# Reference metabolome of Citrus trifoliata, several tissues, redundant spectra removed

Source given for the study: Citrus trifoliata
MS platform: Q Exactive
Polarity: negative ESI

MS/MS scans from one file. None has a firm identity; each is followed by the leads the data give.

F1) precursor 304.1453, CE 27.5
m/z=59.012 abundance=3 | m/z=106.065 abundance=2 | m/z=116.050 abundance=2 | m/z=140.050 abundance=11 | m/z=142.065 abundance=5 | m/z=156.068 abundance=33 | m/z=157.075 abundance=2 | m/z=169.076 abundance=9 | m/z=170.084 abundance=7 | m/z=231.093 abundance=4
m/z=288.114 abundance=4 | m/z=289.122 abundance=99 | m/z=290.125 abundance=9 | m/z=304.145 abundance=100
C19H18N3O-; most likely C19H19N3O as [M-H]-. No structure assigned.
Peaks: 304.145 C19H18N3O- (precursor); 289.122 C18H15N3O-•; 288.114 C18H14N3O- loss of CH4

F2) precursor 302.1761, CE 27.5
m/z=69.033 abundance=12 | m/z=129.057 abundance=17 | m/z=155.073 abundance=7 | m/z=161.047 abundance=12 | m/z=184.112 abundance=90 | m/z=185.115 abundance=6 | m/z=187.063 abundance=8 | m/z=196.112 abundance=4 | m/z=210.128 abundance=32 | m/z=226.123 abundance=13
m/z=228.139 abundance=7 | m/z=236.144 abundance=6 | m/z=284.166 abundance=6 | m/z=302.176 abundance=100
C18H24NO3-; most likely C18H25NO3 as [M-H]-. No structure assigned.

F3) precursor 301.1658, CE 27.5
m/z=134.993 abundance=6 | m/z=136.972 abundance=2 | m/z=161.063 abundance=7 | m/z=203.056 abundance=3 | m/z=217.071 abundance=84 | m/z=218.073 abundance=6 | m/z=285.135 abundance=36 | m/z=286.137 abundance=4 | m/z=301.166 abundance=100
Ranked ion formulas (unconfirmed): C15H25O6- (score 0.82, explains 56%). The first would be C15H26O6 as [M-H]-. Under C15H25O6-: assigned ions: 285.135 C14H21O6-, 217.071 C9H13O6-, 134.993 C3H3O6-.
